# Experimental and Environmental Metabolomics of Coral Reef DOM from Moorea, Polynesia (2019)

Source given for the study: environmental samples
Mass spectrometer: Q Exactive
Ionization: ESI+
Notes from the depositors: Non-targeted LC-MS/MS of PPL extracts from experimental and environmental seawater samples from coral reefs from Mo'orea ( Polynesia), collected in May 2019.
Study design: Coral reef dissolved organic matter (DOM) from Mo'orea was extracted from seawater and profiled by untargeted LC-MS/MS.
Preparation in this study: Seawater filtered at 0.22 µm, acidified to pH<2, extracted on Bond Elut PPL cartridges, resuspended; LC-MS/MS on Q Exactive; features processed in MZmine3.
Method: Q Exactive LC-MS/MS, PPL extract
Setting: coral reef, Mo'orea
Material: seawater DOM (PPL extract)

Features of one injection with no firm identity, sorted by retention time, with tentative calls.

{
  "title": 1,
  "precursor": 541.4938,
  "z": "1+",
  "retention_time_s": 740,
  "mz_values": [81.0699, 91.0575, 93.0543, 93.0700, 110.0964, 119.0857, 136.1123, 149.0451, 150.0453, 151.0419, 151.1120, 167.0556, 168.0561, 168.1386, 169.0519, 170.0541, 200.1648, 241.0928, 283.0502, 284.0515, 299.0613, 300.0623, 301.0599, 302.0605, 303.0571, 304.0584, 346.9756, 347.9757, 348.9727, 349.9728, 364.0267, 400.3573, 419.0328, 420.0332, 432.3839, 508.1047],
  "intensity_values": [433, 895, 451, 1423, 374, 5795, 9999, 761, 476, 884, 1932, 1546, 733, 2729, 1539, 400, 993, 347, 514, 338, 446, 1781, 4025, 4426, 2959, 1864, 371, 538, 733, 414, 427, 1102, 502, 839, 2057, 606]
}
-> Low-mass fragments fit 168.1386 C10H18NO+, 151.1120 C10H15O+, 136.1123 C9H14N+, 119.0857 C9H11+, 93.0700 C7H9+. Formula: undetermined. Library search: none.

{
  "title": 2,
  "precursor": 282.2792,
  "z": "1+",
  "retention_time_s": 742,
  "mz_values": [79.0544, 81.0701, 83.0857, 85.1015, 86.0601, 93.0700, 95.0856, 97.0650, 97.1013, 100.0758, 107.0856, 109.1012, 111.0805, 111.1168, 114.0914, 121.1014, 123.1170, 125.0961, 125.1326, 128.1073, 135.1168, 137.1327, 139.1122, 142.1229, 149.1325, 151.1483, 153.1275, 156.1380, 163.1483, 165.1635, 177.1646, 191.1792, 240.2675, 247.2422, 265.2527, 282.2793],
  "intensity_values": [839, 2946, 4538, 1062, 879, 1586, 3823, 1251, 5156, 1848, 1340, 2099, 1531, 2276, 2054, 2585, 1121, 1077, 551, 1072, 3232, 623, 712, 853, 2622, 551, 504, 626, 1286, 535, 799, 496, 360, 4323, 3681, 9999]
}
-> A weak lead: FA 18:1 amide, C18H35NO, [M+H]+. Estimated probability 0.64.
Fragment ions: 282.2793 C18H36NO+ precursor | 265.2527 C18H33O+ (NH3 lost) | 247.2422 C18H31+ (H2O + NH3 lost) | 165.1635 C12H21+ (C6H15NO lost) | 156.1380 C9H18NO+ (C9H18 lost) | 153.1275 C10H17O+ (C8H19N lost) | 151.1483 C11H19+ (C7H17NO lost) | 149.1325 C11H17+ (C7H19NO lost) | 142.1229 C8H16NO+ (C10H20 lost) | 139.1122 C9H15O+ (C9H21N lost) | 137.1327 C10H17+ (C8H19NO lost) | 135.1168 C10H15+ (C8H21NO lost) | 128.1073 C7H14NO+ (C11H22 lost) | 125.1326 C9H17+ (C9H19NO lost) | 125.0961 C8H13O+ (C10H23N lost) | 123.1170 C9H15+ (C9H21NO lost) | 121.1014 C9H13+ (C9H23NO lost) | 114.0914 C6H12NO+ (C12H24 lost) | 111.1168 C8H15+ (C10H21NO lost) | 111.0805 C7H11O+ (C11H25N lost) | 109.1012 C8H13+ (C10H23NO lost) | 107.0856 C8H11+ (C10H25NO lost) | 100.0758 C5H10NO+ (C13H26 lost) | 97.1013 C7H13+ (C11H23NO lost) | 97.0650 C6H9O+ (C12H27N lost) | 95.0856 C7H11+ (C11H25NO lost) | 93.0700 C7H9+ (C11H27NO lost) | 86.0601 C4H8NO+ (C14H28 lost) | 85.1015 C6H13+ (C12H23NO lost) | 83.0857 C6H11+ (C12H25NO lost) | 81.0701 C6H9+ | 79.0544 C6H7+

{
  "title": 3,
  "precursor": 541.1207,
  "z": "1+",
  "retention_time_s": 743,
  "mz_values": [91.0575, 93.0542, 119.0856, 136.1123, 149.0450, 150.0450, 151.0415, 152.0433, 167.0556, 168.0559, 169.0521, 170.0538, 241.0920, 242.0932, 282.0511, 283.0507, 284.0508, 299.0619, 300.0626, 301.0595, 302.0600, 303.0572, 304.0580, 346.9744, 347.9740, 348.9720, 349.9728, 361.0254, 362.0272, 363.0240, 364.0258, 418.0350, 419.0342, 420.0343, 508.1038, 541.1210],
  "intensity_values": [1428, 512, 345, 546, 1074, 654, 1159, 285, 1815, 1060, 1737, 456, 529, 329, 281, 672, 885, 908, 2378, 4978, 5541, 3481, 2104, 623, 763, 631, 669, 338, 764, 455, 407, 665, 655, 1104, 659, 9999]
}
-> Low-mass fragments fit 168.0559 C10H6N3+, 149.0450 C5H9O5+, 136.1123 C9H14N+, 119.0856 C9H11+, 93.0542 C3H9O3+. Formula: undetermined. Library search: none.

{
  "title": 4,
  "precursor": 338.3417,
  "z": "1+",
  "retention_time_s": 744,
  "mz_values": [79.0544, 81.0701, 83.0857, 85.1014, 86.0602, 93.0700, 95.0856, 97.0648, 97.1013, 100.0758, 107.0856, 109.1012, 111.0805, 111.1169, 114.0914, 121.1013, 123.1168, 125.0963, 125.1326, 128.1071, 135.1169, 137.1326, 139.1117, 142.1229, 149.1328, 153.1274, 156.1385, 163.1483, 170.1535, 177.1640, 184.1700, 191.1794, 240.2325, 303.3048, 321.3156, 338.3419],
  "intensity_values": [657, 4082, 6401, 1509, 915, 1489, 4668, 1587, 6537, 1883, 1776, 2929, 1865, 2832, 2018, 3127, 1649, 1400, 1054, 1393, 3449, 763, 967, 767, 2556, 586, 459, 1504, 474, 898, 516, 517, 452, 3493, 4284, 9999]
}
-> Ion C22H44NO+, likely [M+H]+ of C22H43NO; structure open. Class: Fatty Acyls. Estimated probability 0.98.
Fragment ions: 338.3419 C22H44NO+ precursor | 321.3156 C22H41O+ (NH3 lost) | 303.3048 C22H39+ (H2O + NH3 lost) | 240.2325 C15H30NO+ (C7H14 lost) | 184.1700 C11H22NO+ (C11H22 lost) | 177.1640 C13H21+ (C9H23NO lost) | 170.1535 C10H20NO+ (C12H24 lost) | 163.1483 C12H19+ (C10H25NO lost) | 156.1385 C9H18NO+ (C13H26 lost) | 153.1274 C10H17O+ (C12H27N lost) | 149.1328 C11H17+ (C11H27NO lost) | 142.1229 C8H16NO+ (C14H28 lost) | 139.1117 C9H15O+ (C13H29N lost) | 137.1326 C10H17+ | 135.1169 C10H15+ | 128.1071 C7H14NO+ | 125.1326 C9H17+ | 125.0963 C8H13O+ | 123.1168 C9H15+ | 121.1013 C9H13+ | 114.0914 C6H12NO+ | 111.1169 C8H15+ | 111.0805 C7H11O+ | 109.1012 C8H13+ | 107.0856 C8H11+ | 100.0758 C5H10NO+ | 97.1013 C7H13+ | 97.0648 C6H9O+ | 95.0856 C7H11+ | 93.0700 C7H9+ | 86.0602 C4H8NO+ | 85.1014 C6H13+ | 83.0857 C6H11+ | 81.0701 C6H9+ | 79.0544 C6H7+

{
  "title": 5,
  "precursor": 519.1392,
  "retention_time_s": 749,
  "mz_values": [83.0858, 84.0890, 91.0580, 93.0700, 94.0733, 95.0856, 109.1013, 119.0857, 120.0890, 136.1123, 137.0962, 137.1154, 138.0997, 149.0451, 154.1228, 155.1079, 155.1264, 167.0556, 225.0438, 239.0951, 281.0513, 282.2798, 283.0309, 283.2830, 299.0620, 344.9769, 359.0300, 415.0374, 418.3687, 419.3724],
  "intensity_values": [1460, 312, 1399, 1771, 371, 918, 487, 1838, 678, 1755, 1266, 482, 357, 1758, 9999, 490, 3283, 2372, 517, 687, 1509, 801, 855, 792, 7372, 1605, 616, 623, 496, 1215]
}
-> Low-mass fragments fit 154.1228 C9H16NO+, 137.0962 C9H13O+, 136.1123 C9H14N+, 119.0857 C9H11+, 95.0856 C7H11+, 93.0700 C7H9+, 83.0858 C6H11+. Formula: undetermined. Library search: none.

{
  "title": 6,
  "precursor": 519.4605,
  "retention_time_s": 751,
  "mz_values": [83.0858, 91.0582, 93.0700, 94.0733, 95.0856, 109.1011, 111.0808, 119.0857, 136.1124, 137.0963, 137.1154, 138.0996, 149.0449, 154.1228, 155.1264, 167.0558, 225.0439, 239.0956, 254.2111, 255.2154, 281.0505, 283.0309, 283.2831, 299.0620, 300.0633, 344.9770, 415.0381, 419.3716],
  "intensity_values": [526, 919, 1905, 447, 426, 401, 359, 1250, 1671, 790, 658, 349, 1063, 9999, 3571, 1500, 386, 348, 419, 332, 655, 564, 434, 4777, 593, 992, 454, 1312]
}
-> Low-mass fragments fit 154.1228 C9H16NO+, 149.0449 C5H9O5+, 137.0963 C9H13O+, 136.1124 C9H14N+, 119.0857 C9H11+, 93.0700 C7H9+, 83.0858 C6H11+. Formula: undetermined. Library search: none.

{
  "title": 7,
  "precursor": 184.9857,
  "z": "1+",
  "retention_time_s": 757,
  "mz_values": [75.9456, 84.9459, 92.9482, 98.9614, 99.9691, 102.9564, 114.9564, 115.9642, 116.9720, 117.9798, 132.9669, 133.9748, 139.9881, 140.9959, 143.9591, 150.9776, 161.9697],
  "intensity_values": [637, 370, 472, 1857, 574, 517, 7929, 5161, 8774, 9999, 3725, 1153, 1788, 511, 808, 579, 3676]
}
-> Likely inorganic or metal-containing ion. Estimated probability 0.80.

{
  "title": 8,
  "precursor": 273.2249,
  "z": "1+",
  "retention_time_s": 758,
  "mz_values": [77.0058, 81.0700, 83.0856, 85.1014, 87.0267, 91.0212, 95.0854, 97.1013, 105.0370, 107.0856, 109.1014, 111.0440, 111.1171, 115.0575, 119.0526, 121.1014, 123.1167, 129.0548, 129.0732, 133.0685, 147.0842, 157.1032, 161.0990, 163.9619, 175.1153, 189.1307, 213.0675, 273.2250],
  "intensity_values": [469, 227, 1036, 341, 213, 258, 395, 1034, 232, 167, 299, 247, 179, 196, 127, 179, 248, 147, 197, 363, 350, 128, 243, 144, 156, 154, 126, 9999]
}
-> Ion C16H33OS+, likely [M+H]+ of C16H32OS; structure open. Estimated probability 0.88.
Fragment ions: 273.2250 C16H33OS+ precursor | 189.1307 C10H21OS+ (C6H12 lost) | 175.1153 C9H19OS+ (C7H14 lost) | 161.0990 C8H17OS+ (C8H16 lost) | 147.0842 C7H15OS+ (C9H18 lost) | 133.0685 C6H13OS+ (C10H20 lost) | 129.0732 C7H13S+ (C9H20O lost) | 123.1167 C9H15+ (C7H18OS lost) | 121.1014 C9H13+ (C7H20OS lost) | 119.0526 C5H11OS+ (C11H22 lost) | 115.0575 C6H11S+ (C10H22O lost) | 111.1171 C8H15+ (C8H18OS lost) | 109.1014 C8H13+ (C8H20OS lost) | 107.0856 C8H11+ (C8H22OS lost) | 105.0370 C4H9OS+ (C12H24 lost) | 97.1013 C7H13+ (C9H20OS lost) | 95.0854 C7H11+ (C9H22OS lost) | 91.0212 C3H7OS+ (C13H26 lost) | 87.0267 C4H7S+ (C12H26O lost) | 85.1014 C6H13+ (C10H20OS lost) | 83.0856 C6H11+ (C10H22OS lost) | 81.0700 C6H9+ (C10H24OS lost) | 77.0058 C2H5OS+ (C14H28 lost)

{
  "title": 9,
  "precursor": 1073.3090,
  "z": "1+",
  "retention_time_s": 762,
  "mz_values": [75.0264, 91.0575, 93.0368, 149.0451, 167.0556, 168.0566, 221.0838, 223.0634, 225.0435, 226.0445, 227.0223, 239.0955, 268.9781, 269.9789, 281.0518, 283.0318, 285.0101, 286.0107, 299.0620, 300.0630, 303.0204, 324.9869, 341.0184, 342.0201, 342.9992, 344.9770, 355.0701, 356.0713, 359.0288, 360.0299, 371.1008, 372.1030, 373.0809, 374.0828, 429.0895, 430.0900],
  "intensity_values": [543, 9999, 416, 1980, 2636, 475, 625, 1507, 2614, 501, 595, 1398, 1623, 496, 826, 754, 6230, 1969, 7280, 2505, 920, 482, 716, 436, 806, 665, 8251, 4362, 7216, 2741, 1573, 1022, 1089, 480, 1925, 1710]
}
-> Likely siloxane background ion. Estimated probability 0.95.

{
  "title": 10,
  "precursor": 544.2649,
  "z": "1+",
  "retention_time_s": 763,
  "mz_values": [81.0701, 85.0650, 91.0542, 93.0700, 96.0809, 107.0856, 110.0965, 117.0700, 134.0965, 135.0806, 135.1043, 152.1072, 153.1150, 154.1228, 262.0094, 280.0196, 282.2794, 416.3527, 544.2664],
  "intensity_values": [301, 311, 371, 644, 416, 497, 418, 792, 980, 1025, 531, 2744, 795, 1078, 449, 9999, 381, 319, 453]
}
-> Low-mass fragments fit 154.1228 C9H16NO+, 152.1072 C9H14NO+, 135.0806 C9H11O+, 134.0965 C9H12N+, 117.0700 C9H9+, 93.0700 C7H9+. Formula: undetermined. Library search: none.

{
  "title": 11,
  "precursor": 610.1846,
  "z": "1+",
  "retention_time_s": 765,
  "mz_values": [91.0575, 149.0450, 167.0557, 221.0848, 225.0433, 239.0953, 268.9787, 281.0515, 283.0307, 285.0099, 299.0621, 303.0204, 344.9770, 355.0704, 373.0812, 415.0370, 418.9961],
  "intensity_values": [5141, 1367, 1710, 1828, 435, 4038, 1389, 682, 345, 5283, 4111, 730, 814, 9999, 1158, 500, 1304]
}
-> Likely siloxane background ion. Estimated probability 0.95.

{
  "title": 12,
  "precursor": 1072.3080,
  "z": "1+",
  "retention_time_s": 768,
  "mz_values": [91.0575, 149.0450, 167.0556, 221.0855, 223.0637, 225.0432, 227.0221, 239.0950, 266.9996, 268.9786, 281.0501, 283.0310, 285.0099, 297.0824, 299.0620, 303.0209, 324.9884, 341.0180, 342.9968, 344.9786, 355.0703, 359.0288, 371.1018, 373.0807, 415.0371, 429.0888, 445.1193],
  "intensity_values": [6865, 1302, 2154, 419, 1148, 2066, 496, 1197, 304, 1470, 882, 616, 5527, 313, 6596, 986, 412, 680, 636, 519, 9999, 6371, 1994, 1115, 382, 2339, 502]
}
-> Likely siloxane background ion. Estimated probability 0.95.

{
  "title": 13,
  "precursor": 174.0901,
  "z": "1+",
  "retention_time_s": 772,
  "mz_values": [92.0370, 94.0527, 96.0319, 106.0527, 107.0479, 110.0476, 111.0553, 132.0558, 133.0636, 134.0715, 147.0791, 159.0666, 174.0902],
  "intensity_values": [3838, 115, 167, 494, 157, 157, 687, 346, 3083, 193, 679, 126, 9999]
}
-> Precursor loses HCN to 147.0791. Low-mass fragments fit 134.0715 C7H8N3+, 132.0558 C7H6N3+. Formula: undetermined. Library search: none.

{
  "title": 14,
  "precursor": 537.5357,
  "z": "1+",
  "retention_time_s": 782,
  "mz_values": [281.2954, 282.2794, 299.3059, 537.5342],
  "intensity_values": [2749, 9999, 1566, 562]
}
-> Likely N-[2-(hexadecanoylamino)ethyl]hexadecanamide, CCCCCCCCCCCCCCCC(=O)NCCNC(=O)CCCCCCCCCCCCCCC or a close isomer (C34H68N2O2, [M+H]+). Estimated probability 0.73.
Structure candidates for C34H68N2O2 [M+H]+, most likely first: 73% N-[2-(hexadecanoylamino)ethyl]hexadecanamide, CCCCCCCCCCCCCCCC(=O)NCCNC(=O)CCCCCCCCCCCCCCC | 4% 2-hexyl-N-[2-(2-hexyldecanoylamino)ethyl]decanamide, CCCCCCCCC(CCCCCC)C(=O)NCCNC(=O)C(CCCCCC)CCCCCCCC | 23% something else
Fragment ions: 537.5342 C34H69N2O2+ precursor | 299.3059 C18H39N2O+ | 282.2794 C18H36NO+ | 281.2954 C18H37N2+

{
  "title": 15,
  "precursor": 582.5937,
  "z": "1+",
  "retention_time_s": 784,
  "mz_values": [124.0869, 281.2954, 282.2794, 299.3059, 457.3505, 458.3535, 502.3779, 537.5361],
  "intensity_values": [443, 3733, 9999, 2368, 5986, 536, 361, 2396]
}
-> Ion C36H76N3O2+, likely [M+NH4]+ of C36H72N2O2; structure open. Estimated probability 0.73.
Structure candidates for C36H72N2O2 [M+NH4]+, most likely first: 37% N-[2-(hexadecanoylamino)ethyl]octadecanamide, CCCCCCCCCCCCCCCCCC(=O)NCCNC(=O)CCCCCCCCCCCCCCC | 63% something else
Fragment ions: 537.5361 C34H69N2O2+ (C2H7N lost) | 299.3059 C18H39N2O+ | 282.2794 C18H36NO+ | 281.2954 C18H37N2+ | 124.0869 C6H10N3+
